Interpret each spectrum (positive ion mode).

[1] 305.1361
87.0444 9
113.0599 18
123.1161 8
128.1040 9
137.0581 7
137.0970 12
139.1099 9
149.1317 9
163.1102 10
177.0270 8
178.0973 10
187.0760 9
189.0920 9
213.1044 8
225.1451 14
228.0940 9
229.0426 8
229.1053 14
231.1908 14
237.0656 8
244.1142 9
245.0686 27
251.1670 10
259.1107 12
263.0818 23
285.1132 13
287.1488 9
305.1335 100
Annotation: Low-mass fragments fit 149.1317 C11H17+, 137.0970 C9H13O+, 123.1161 C9H15+, 113.0599 C6H9O2+, 87.0444 C4H7O2+. It comes off at 2.9 min.

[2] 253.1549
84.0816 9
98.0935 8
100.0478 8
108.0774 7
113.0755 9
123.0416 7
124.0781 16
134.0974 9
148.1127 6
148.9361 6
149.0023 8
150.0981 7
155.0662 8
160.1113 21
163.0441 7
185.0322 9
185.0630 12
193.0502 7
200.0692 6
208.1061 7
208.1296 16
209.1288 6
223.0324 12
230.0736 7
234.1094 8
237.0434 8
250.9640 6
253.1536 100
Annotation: Low-mass fragments fit 160.1113 C11H14N+, 148.1127 C10H14N+, 84.0816 C5H10N+. Possible markers: 84.0816 (lysine or pipecolate immonium). It comes off at 2.4 min.

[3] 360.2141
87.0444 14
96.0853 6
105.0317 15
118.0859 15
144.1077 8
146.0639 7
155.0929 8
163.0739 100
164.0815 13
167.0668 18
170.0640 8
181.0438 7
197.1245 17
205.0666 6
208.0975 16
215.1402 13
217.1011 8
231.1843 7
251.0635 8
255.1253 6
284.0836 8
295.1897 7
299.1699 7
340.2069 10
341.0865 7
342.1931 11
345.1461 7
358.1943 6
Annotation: Low-mass fragments fit 118.0859 C5H12NO2+, 87.0444 C4H7O2+. It comes off at 2.1 min.

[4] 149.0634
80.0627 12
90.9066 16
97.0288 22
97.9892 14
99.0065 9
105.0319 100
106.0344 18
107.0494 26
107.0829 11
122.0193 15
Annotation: Not annotated. It comes off at 2.1 min.

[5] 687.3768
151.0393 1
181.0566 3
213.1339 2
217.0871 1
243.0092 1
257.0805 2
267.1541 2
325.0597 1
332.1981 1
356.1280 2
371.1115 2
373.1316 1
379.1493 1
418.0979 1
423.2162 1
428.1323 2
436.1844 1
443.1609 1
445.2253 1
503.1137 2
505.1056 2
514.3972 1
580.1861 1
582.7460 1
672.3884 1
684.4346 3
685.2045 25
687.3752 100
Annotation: Ion formula probably C29H60NaO16+. This ion alone may not settle the call. It comes off at 2.8 min.

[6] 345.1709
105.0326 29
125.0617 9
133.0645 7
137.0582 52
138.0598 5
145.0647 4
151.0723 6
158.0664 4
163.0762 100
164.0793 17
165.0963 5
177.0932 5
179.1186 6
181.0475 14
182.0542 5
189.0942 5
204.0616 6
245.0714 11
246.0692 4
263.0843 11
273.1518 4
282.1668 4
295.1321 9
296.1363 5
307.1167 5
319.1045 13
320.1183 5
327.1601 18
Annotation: Ion formula C20H25O5+; adduct and structure open. This scan alone may not settle the call. It comes off at 2.8 min.
Fragment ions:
  105.0326 C7H5O+
  133.0645 C9H9O+
  145.0647 C10H9O+
  163.0762 C10H11O2+
  295.1321 C19H19O3+
  327.1601 C20H23O4+
Structure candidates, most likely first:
  Secoisolariciresinol, COc1cc(CC(CO)C(CO)Cc2ccc(O)c(OC)c2)ccc1O as [M+H-H2O]+, p=0.23
  3,4-Divanillyltetrahydrofuran, COc1cc(CC2COCC2Cc2ccc(O)c(OC)c2)ccc1O as [M+H]+, p=0.07
  none of these, p=0.70

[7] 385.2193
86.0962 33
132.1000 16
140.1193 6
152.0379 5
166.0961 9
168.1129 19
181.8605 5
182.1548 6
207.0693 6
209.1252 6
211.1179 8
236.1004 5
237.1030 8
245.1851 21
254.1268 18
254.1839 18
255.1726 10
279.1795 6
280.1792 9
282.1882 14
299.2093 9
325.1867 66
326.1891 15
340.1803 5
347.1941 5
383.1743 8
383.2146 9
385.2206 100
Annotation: Low-mass fragments fit 168.1129 C8H14N3O+, 86.0962 C5H12N+. Possible markers: 86.0962 (leucine or isoleucine immonium). It comes off at 2.5 min.

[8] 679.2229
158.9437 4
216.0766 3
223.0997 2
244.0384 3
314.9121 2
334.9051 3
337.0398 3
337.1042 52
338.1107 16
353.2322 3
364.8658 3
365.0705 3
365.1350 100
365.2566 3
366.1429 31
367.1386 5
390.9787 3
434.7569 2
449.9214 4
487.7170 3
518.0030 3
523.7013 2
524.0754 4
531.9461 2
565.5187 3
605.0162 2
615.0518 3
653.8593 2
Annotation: Ion formula probably C30H40NaO16+. This scan alone may not settle the call. It comes off at 1.3 min.
Fragment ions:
  337.1042 C18H18NaO5+
  365.1350 C20H22NaO5+
  366.1429 C20H23NaO5+•

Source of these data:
Organism or sample type: Homo sapiens
MS platform: maXis
Material: feces
Title: Danone fermentation study
Tags: fecal, fermentation, fermented foods
Accession: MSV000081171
